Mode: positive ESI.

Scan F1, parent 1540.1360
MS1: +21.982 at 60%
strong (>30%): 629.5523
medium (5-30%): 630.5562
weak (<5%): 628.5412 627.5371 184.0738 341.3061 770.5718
Best ion formula, uncertain: C86H161N2O16P2+. This ion alone may not settle the call. Some main peaks are unassigned, so the spectrum may be mixed. Retention time: 11.1 min. Collision energy 25.

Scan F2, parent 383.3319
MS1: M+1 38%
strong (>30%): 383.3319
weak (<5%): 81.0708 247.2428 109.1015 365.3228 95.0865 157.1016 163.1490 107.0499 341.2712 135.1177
Tentatively 3,5-cholestadien-7-one, CC(C)CCCC(C)C1CCC2C3C(=O)C=C4C=CCCC4(C)C3CCC12C (C27H42O, [M+H]+). Likely class: Steroids and steroid derivatives. (p = 0.51). Retention time: 11.1 min. Collision energy 25.
Chance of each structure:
  3,5-cholestadien-7-one, CC(C)CCCC(C)C1CCC2C3C(=O)C=C4C=CCCC4(C)C3CCC12C as [M+H]+: 51%
  CC(C)CCCC(C)C1CCC2C3=CC=C4CC(=O)CCC4(C)C3CCC21C as [M+H]+: 13%
  7-Oxocholesterol, CC(C)CCCC(C)C1CCC2C3C(=O)C=C4CC(O)CCC4(C)C3CCC12C as [M+H-H2O]+: 4%
  CC(C)CCCC(C)C1CCC2C3C(C=O)=C4C=CCCC4(C)C3CCC12C as [M+H]+: 4%
  other: 28%
Annotated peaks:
  81.0708 C6H9+
  95.0865 C7H11+
  107.0499 C7H7O+
  109.1015 C8H13+
  135.1177 C10H15+
  157.1016 C12H13+
  163.1490 C12H19+
  365.3228 C27H41+
  383.3319 C27H43O+ precursor

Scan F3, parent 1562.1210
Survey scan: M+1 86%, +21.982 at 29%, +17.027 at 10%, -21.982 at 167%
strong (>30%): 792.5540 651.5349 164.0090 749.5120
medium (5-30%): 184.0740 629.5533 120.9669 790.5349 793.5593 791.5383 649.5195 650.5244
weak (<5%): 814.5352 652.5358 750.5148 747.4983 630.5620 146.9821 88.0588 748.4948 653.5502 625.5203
Composition C86H160N2NaO16P2+; not identified further. This ion alone may not settle the call. Some main peaks are unassigned, so the spectrum may be mixed. Retention time: 11.1 min. Collision energy 25.

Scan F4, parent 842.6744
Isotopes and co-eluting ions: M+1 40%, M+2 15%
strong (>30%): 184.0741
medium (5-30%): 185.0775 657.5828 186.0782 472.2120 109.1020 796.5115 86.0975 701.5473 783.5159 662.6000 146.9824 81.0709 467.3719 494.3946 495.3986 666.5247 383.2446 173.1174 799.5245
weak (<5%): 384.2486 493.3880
Low-mass fragments fit 109.1020 C8H13+, 86.0975 C5H12N+, 81.0709 C6H9+. Formula: undetermined. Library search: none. Retention time: 11.1 min. Collision energy 25.

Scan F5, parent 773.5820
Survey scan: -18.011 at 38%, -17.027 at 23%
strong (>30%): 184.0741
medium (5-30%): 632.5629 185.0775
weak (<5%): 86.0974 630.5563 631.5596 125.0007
Best ion formula, uncertain: C42H82N2O8P+. This ion alone may not settle the call. (p = 0.81). Retention time: 11.1 min. Collision energy 25.
Annotated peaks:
  184.0741 C5H15NO4P+

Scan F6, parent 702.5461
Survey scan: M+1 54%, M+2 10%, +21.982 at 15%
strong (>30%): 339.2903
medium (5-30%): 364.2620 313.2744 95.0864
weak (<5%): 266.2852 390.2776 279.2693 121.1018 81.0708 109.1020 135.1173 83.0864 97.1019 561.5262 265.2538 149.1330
Composition C39H77NO7P+; not identified further. Retention time: 11.1 min. Collision energy 25.

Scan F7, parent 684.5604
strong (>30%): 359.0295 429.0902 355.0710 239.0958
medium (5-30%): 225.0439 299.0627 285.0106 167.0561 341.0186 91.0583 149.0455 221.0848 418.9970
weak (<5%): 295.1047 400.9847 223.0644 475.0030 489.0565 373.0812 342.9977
Likely siloxane background ion. (p = 0.95) The spectrum may be mixed. Retention time: 11.1 min. Collision energy 25.

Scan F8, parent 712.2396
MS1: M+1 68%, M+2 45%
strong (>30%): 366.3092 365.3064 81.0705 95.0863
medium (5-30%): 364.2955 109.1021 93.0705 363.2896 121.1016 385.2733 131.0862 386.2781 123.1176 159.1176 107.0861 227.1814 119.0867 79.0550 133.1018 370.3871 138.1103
Low-mass fragments fit 159.1176 C12H15+, 133.1018 C10H13+, 131.0862 C10H11+, 123.1176 C9H15+, 121.1016 C9H13+, 119.0867 C9H11+, 109.1021 C8H13+, 107.0861 C8H11+, 95.0863 C7H11+, 93.0705 C7H9+, 81.0705 C6H9+, 79.0550 C6H7+. Formula: undetermined. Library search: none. Retention time: 11.1 min. Collision energy 25.

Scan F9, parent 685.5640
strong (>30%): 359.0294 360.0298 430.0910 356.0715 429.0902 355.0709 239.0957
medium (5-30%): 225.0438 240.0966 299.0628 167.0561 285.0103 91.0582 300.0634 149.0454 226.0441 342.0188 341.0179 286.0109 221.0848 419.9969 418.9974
Likely siloxane background ion. (p = 0.95) The spectrum may be mixed. Retention time: 11.1 min. Collision energy 25.

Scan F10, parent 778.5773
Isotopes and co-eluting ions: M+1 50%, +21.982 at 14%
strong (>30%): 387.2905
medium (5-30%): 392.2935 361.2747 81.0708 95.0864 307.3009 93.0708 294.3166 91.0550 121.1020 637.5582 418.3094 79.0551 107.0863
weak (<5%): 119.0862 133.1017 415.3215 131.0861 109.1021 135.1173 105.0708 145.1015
Composition C45H81NO7P+; not identified further. Retention time: 11.1 min. Collision energy 25.

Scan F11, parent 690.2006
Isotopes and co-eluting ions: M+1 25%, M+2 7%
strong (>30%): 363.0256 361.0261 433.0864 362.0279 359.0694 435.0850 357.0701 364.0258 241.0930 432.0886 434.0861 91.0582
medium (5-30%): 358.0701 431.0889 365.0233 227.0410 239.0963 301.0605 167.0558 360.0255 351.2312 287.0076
Formula: undetermined. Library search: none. Retention time: 11.1 min. Collision energy 25.

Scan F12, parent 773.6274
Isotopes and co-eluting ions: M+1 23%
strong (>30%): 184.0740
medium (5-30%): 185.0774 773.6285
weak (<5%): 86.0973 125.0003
Lipid PC O-36:2 (C44H86NO7P, [M+H]+); chains and positions are not fixed. What was isolated is the M+1 isotope of that ion. (p = 0.93). Retention time: 11.2 min. Collision energy 25.

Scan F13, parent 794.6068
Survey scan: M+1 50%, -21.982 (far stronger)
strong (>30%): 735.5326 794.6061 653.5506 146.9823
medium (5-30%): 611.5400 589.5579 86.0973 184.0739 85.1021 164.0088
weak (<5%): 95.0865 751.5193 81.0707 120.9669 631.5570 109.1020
C44H86NNaO7P+; most likely C44H86NO7P as [M+Na]+. No structure assigned. Likely class: Glycerophospholipids. (p = 0.90). Retention time: 11.2 min. Collision energy 25.
Annotated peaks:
  85.1021 C6H13+
  86.0973 C5H12N+
  146.9823 C2H5NaO4P+
  164.0088 C2H8NNaO4P+
  611.5400 C39H72NaO3+
  735.5326 C41H77NaO7P+
  794.6061 C44H86NNaO7P+ precursor

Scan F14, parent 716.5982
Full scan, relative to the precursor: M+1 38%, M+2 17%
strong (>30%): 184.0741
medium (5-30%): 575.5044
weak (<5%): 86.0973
Probably PC O-33:0, C41H84NO7P, as [M+H-H2O]+. (p = 0.84). Retention time: 11.2 min. Collision energy 25.
Annotated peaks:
  184.0741 C5H15NO4P+

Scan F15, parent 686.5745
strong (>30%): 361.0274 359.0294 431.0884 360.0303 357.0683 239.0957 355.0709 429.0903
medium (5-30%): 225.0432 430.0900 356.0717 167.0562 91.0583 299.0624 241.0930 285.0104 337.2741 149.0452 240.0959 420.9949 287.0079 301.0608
Composition C43H76NO5+; not identified further. This scan alone may not settle the call. The spectrum may be mixed. Retention time: 11.2 min. Collision energy 25.

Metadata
Instrument: Thermo Q Exactive Plus Orbitrap
Study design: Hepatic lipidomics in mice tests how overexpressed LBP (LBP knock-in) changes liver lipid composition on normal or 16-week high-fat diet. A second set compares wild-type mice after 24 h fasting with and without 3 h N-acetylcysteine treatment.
Run type: pooled QC
Method: positive mode, reversed phase C18
This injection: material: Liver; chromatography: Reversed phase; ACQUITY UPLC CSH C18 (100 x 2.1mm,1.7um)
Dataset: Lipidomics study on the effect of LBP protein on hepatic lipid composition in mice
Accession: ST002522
